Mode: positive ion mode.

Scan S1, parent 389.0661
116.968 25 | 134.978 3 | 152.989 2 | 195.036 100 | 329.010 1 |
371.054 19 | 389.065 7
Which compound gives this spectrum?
Possibly a dimer of the ion at 195.036. Ranked ion formulas (unconfirmed): C13H18N4O6PS+, score 0.33. RT 689 s.

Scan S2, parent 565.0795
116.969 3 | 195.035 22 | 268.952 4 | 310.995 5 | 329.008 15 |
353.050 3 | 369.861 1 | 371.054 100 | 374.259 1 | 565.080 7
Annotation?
Ranked ion formulas (unconfirmed): C27H22N2O8PS+, score 0.09. RT 669 s.

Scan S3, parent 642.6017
341.306 25 <C21H41O3+> | 607.565 100 <C39H75O4+ loss of H2O + NH3> | 625.582 3 | 642.600 14 <C39H80NO5+ precursor>
Identity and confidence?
Ion formula probably C39H80NO5+. RT 537 s.

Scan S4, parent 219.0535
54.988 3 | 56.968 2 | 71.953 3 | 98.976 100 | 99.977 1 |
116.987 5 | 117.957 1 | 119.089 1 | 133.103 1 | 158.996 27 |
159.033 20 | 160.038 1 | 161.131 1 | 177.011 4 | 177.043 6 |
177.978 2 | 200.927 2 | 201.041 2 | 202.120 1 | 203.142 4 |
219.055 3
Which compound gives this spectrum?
Likely metal adduct ion. RT 575 s.

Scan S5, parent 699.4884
120.966 1 | 253.251 1 | 426.330 1 | 429.236 1 | 447.241 1 |
514.250 1 | 579.535 23 <C35H72NaO4+> | 601.517 23 <C37H70NaO4+ loss of H3PO4> | 682.570 1 | 697.233 1 |
697.280 1 | 699.493 100 <C37H73NaO8P+ precursor>
Identity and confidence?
C37H73NaO8P+; most likely C37H73O8P as [M+Na]+. No structure assigned. RT 507 s.

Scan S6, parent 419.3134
57.073 4 | 59.063 4 | 71.087 17 <C5H11+> | 85.103 12 | 116.967 6 |
127.148 13 <C9H19+> | 149.023 83 <C8H5O3+> | 167.034 5 <C8H7O4+> | 195.037 12 | 256.958 4 |
275.162 24 <C17H23O3+> | 293.175 14 <C17H25O4+> | 299.017 5 | 307.115 5 | 314.985 17 |
332.996 8 | 358.945 9 | 363.178 6 | 384.329 7 | 402.237 4 |
402.348 12 | 419.313 100 <C26H43O4+ precursor>
What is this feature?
C26H43O4+; most likely C26H42O4 as [M+H]+. No structure assigned. Class: Benzene and substituted derivatives. This scan alone may not settle the call. RT 579 s.
Possible structures for C26H42O4 [M+H]+ (probability): Diisononyl phthalate, CC(C)CCCCCCOC(=O)c1ccccc1C(=O)OCCCCCCC(C)C 12%; Octyl decyl phthalate, CCCCCCCCCCOC(=O)c1ccccc1C(=O)OCCCCCCCC 5%; 2-(16-methylheptadecoxycarbonyl)benzoic acid, CC(C)CCCCCCCCCCCCCCCOC(=O)c1ccccc1C(=O)O 5%; Dinonyl phthalate, CCCCCCCCCOC(=O)c1ccccc1C(=O)OCCCCCCCCC 4%; bis(4,5-dimethylheptyl) benzene-1,2-dicarboxylate, CCC(C)C(C)CCCOC(=O)c1ccccc1C(=O)OCCCC(C)C(C)CC 4%; not listed 70%

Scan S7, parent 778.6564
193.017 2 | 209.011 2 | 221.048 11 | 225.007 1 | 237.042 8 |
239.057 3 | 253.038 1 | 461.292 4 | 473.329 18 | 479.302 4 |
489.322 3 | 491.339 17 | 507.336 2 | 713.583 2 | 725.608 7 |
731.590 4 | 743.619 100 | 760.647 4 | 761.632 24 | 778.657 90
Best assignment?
Mass differences fit NH3 to 761.632, H2O + NH3 to 743.619. RT 541 s.

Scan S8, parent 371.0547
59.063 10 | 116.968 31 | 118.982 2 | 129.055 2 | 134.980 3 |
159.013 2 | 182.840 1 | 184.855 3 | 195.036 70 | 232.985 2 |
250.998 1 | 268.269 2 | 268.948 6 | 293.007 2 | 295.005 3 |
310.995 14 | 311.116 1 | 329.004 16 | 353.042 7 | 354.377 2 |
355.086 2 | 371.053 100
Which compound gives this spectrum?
Likely metal adduct ion. This scan alone may not settle the call. RT 651 s.

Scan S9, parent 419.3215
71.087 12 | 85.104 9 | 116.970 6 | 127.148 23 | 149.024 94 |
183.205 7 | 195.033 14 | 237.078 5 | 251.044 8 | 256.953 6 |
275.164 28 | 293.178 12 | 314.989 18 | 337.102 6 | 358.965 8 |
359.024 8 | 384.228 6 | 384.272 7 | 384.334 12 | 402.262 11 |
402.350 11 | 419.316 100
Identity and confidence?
Fragments with one fitting formula: 127.148 C9H19+, 71.087 C5H11+. RT 642 s.

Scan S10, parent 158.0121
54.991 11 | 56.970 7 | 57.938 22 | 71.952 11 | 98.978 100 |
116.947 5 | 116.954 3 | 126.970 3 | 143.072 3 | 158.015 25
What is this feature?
Likely inorganic or metal-containing ion. RT 580 s.

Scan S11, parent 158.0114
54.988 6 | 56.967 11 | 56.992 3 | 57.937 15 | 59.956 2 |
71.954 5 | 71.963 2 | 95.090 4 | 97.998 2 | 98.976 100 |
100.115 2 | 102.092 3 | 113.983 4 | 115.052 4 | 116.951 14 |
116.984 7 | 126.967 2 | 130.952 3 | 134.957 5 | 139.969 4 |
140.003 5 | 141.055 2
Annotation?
Likely inorganic or metal-containing ion. RT 652 s.

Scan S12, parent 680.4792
369.360 2 | 439.214 2 | 495.265 18 <C30H40O4P+> | 551.329 24 <C34H48O4P+> | 565.524 1 |
607.390 39 <C38H56O4P+ loss of C4H11N> | 662.644 2 | 662.687 1 | 663.453 100 <C42H64O4P+ loss of NH3> | 678.416 3 |
680.484 19 <C42H67NO4P+ precursor>
Which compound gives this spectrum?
Likely Tris(2,4-di-tert-butylphenyl)phosphate, CC(C)(C)c1ccc(OP(=O)(Oc2ccc(C(C)(C)C)cc2C(C)(C)C)Oc2ccc(C(C)(C)C)cc2C(C)(C)C)c(C(C)(C)C)c1 or a close isomer (C42H63O4P, [M+NH4]+). RT 590 s.
Possible structures for C42H63O4P [M+NH4]+ (probability): Tris(2,4-di-tert-butylphenyl)phosphate, CC(C)(C)c1ccc(OP(=O)(Oc2ccc(C(C)(C)C)cc2C(C)(C)C)Oc2ccc(C(C)(C)C)cc2C(C)(C)C)c(C(C)(C)C)c1 36%; tris(3,5-ditert-butylphenyl) phosphate, CC(C)(C)c1cc(OP(=O)(Oc2cc(C(C)(C)C)cc(C(C)(C)C)c2)Oc2cc(C(C)(C)C)cc(C(C)(C)C)c2)cc(C(C)(C)C)c1 4%; not listed 60%

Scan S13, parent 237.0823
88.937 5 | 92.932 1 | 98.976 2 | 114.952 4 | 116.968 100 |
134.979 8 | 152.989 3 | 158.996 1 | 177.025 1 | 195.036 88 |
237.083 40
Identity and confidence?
Likely calcium adduct ion: CaC8H21O3S+. RT 570 s.

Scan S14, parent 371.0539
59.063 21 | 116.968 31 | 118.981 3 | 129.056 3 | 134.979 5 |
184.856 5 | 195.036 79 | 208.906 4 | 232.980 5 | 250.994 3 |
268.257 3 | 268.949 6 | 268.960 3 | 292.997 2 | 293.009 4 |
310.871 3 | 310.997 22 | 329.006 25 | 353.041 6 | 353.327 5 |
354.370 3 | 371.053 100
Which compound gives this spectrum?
Likely metal adduct ion. This scan alone may not settle the call. RT 578 s.

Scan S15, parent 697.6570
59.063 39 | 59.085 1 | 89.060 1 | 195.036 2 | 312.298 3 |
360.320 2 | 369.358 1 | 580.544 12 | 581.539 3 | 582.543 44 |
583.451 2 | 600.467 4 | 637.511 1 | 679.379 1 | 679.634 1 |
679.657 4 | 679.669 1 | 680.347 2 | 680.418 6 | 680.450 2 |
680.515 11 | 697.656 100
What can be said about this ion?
The ion is C44H86N2NaO2+. This ion alone may not settle the call. RT 675 s.

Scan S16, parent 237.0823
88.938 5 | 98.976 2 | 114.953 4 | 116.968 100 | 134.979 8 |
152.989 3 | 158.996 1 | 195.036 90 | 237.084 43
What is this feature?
Likely calcium adduct ion: CaC8H21O3S+. RT 529 s.

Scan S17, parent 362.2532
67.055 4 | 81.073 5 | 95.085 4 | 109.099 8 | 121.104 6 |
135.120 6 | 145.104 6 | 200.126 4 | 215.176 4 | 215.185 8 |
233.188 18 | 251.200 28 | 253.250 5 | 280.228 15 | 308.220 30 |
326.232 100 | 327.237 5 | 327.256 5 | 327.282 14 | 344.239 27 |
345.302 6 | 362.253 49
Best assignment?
Mass differences fit 2 H2O to 326.232, 3 H2O to 308.220. Ranked ion formulas (unconfirmed): C18H36NO6+, score 0.90. Top candidate: [M+H]+ of C18H35NO6. If C18H36NO6+: peaks explained: 326.232 C18H32NO4+, 308.220 C18H30NO3+, 280.228 C17H30NO2+, 251.200 C16H27O2+, 233.188 C16H25O+, 200.126 C10H18NO3+. RT 668 s.

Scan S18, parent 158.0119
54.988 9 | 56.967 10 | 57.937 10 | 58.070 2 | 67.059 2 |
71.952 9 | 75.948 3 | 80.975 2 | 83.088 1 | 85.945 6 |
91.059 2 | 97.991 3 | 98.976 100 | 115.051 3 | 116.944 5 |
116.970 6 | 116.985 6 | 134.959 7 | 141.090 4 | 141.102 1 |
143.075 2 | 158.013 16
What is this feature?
Likely inorganic or metal-containing ion. RT 694 s.

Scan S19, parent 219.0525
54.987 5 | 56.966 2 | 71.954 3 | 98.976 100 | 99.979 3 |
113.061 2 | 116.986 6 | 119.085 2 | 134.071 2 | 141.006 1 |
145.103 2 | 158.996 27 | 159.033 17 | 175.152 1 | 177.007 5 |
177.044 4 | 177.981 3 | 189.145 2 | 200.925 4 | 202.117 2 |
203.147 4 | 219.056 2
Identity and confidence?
Likely metal adduct ion. RT 515 s.

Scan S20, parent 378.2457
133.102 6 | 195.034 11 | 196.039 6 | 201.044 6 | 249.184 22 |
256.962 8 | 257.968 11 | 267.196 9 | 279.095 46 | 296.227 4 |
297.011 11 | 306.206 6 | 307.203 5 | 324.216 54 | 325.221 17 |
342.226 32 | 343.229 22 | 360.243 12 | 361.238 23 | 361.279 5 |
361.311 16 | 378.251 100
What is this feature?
C18H36NO7+; most likely C18H35NO7 as [M+H]+. No structure assigned. RT 720 s.

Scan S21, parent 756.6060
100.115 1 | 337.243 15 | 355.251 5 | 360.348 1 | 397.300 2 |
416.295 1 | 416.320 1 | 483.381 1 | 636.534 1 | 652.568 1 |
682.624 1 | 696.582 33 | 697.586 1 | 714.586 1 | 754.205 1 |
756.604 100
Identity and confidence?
Ion formula probably C45H83NNaO6+. This ion alone may not settle the call. RT 559 s.

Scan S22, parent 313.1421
59.061 3 | 62.985 3 | 91.055 86 <C7H7+> | 121.030 3 | 149.023 100 <C8H5O3+> |
156.936 2 | 187.116 2 | 197.113 2 | 197.133 2 | 205.086 29 <C12H13O3+> |
221.116 2 | 222.118 3 | 222.129 3 | 226.987 4 | 239.068 8 <C15H11O3+ loss of C4H10O> |
240.128 3 | 253.957 2 | 259.947 2 | 269.028 3 | 272.082 3 |
295.210 8 | 296.185 8
Best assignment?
Likely Benzyl butyl phthalate, CCCCOC(=O)c1ccccc1C(=O)OCc1ccccc1 or a close isomer (C19H20O4, [M+H]+). RT 680 s.
Possible structures for C19H20O4 [M+H]+ (probability): Benzyl butyl phthalate, CCCCOC(=O)c1ccccc1C(=O)OCc1ccccc1 44%; not listed 56%

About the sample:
Organism: Homo sapiens
Sample: method: positive mode; material: lipid standards; run type: standard
Project: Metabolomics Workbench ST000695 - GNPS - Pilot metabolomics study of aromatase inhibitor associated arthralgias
